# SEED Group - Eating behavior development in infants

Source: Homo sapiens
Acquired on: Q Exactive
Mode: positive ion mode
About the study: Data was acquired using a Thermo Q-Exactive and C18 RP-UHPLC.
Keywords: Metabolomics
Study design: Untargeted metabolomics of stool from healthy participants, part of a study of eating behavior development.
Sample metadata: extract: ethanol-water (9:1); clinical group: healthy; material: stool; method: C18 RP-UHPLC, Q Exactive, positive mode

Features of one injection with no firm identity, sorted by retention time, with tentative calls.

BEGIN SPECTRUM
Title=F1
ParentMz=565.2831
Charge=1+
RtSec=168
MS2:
71.049(0.025) C4H7O+
87.044(0.056) C4H7O2+
89.060(0.347) C4H9O2+
90.063(0.020)
115.075(0.009)
131.071(0.015) C6H11O3+
133.086(0.184)
134.089(0.018)
177.112(0.048) C8H17O4+
565.283(1.000) precursor
END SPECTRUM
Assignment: Likely formula C24H46O13 ([M+Na]+, ion C24H46NaO13+). Another ion of the same compound would help confirm this.

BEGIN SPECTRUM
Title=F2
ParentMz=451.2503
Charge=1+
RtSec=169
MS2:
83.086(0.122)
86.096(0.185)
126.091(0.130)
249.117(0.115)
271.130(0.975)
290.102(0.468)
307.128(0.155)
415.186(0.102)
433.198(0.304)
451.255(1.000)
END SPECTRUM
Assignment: Low-mass fragments fit 126.091 C7H12NO+, 86.096 C5H12N+, 83.086 C6H11+. Commonly read as 86.096 (leucine or isoleucine immonium), though other structures fit.

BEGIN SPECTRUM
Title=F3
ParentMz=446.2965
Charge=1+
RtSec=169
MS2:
70.065(0.109) C4H8N+
72.081(0.266) C4H10N+
86.096(0.277) C5H12N+
87.044(0.123) C4H7O2+
89.060(1.000) C4H9O2+
133.086(0.625)
177.112(0.123) C8H17O4+
187.107(0.173) C8H15N2O3+
271.130(0.739) C12H19N2O5+
387.271(0.182)
END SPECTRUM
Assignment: Likely formula C20H36N4O6 ([M+NH4]+, ion C20H40N5O6+).

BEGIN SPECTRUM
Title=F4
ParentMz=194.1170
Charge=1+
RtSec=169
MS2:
70.065(0.202) C4H8N+
86.096(0.151) C5H12N+
89.060(0.719)
98.060(0.427) C5H8NO+
135.044(0.144) C8H7O2+
138.055(0.288) C7H8NO2+
138.128(0.192) C9H16N+
166.123(0.180) C10H16NO+
177.091(0.140) C11H13O2+
194.117(1.000) precursor
END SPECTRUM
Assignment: Ion formula probably C11H16NO2+.

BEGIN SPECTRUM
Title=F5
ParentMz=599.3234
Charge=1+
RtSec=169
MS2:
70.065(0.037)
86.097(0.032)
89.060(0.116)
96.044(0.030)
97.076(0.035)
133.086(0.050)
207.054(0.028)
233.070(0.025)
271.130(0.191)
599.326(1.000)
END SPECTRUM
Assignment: Low-mass fragments fit 97.076 C5H9N2+, 96.044 C5H6NO+, 89.060 C4H9O2+, 86.097 C5H12N+, 70.065 C4H8N+. Commonly read as 89.060 (polyethylene glycol unit), 86.097 (leucine or isoleucine immonium), 70.065 (proline immonium), though other structures fit.

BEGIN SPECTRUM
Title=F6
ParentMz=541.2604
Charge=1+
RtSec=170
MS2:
121.008(0.018)
123.023(0.030)
149.039(0.023)
193.065(0.098) C14H9O+
207.044(0.026)
233.071(0.033)
271.130(0.022) C12H24KO4+
277.093(0.030) C11H17O8+
482.265(0.048)
541.263(1.000) precursor
END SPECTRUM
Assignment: Ion formula probably C22H46KO12+. Another ion of the same compound would help confirm this.

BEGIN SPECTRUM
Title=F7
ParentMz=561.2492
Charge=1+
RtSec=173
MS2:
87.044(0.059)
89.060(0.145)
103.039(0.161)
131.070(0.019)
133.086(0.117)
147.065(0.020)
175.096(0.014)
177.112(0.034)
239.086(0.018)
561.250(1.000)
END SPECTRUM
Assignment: Low-mass fragments fit 131.070 C6H11O3+, 103.039 C4H7O3+, 89.060 C4H9O2+, 87.044 C4H7O2+. Commonly read as 89.060 (polyethylene glycol unit), though other structures fit.

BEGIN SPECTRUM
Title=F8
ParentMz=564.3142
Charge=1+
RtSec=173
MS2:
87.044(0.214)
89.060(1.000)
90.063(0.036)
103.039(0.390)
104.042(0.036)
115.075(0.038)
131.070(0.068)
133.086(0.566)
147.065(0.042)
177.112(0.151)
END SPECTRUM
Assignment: Low-mass fragments fit 131.070 C6H11O3+, 103.039 C4H7O3+, 89.060 C4H9O2+, 87.044 C4H7O2+. Commonly read as 89.060 (polyethylene glycol unit), though other structures fit. Formula candidates: C23H51NO12P+ 0.17.

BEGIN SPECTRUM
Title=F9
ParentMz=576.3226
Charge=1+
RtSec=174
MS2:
59.050(0.052) C3H7O+
87.044(0.110) C4H7O2+
89.060(0.172) C4H9O2+
103.039(1.000) C4H7O3+
103.075(0.075) C5H11O2+
131.070(0.055) C6H11O3+
133.086(0.127)
147.065(0.131) C6H11O4+
191.091(0.059) C8H15O5+
235.118(0.060) C10H19O6+
END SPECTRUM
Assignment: [M+NH4]+ of C24H46O14; a weak lead is COC(=O)CCOCCOCCOCCOCCOCCOCCOCCOCCOCCOCC(=O)O or something close to it. Class: Carboxylic acids and derivatives.
Chance of each structure for C24H46O14 [M+NH4]+: COC(=O)CCOCCOCCOCCOCCOCCOCCOCCOCCOCCOCC(=O)O 27%; O=CCOCCOCCOCCOCCOCCOCCOCCOCCOCCOCCOCC(=O)O 14%; CC(=O)OCCOCCOCCOCCOCCOCCOCCOCCOCCOCCOCC(=O)O 14%; COC(=O)COCCOCCOCCOCCOCCOCCOCCOCCOCCOCC(=O)OC 4%; other 41%

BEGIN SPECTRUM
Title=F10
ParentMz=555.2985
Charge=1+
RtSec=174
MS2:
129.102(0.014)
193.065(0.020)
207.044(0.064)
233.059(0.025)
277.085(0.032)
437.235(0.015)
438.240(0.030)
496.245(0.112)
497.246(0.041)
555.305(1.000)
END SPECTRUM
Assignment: Low-mass fragments fit 129.102 C6H13N2O+.

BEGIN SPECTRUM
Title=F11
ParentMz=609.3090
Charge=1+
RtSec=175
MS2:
62.060(0.038)
87.044(0.116) C4H7O2+
89.060(1.000) C4H9O2+
90.063(0.061)
131.070(0.034)
133.086(0.576)
134.089(0.065)
177.112(0.136) C8H17O4+
293.143(0.028)
609.310(0.122) precursor
END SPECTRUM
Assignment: Likely formula C26H50O14 ([M+Na]+, ion C26H50NaO14+). Another ion of the same compound would help confirm this.

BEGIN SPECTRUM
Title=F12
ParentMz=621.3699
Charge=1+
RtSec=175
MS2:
57.034(0.030)
74.097(0.055)
87.044(0.133) C4H7O2+
89.060(1.000) C4H9O2+
101.060(0.091) C5H9O2+
131.070(0.032)
133.086(0.659)
145.086(0.071) C7H13O3+
177.112(0.140) C8H17O4+
293.143(0.028)
END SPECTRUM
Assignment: Ion formula probably C27H57O15+.

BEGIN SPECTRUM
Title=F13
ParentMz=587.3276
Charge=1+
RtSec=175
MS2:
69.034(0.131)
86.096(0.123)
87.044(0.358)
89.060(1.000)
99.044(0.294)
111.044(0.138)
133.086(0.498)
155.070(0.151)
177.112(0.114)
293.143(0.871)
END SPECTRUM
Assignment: Low-mass fragments fit 155.070 C8H11O3+, 111.044 C6H7O2+, 99.044 C5H7O2+, 89.060 C4H9O2+, 87.044 C4H7O2+, 86.096 C5H12N+, 69.034 C4H5O+. Commonly read as 89.060 (polyethylene glycol unit), though other structures fit.

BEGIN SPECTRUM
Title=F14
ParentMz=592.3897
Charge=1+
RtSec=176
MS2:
87.044(0.111) C4H7O2+
89.060(1.000) C4H9O2+
131.070(0.041) C6H11O3+
133.086(0.676)
175.097(0.026)
177.112(0.187) C8H17O4+
221.139(0.029)
547.333(0.029)
END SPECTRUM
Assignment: Likely formula C26H54O13 ([M+NH4]+, ion C26H58NO13+).
Chance of each structure for C26H54O13 [M+NH4]+: CCOCCOCCOCCOCCOCCOCCOCCOCCOCCOCCOCCOCCO 43%; OCCOCCOCCOCCOCCOCCCCOCCOCCOCCOCCOCCOCCO 5%; other 52%

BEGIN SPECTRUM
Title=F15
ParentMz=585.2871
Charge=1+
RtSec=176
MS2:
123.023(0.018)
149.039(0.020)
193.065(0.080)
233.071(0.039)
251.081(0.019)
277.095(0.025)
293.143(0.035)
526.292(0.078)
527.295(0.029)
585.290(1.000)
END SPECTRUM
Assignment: The ion is C24H50KO13+. Another ion of the same compound would help confirm this.
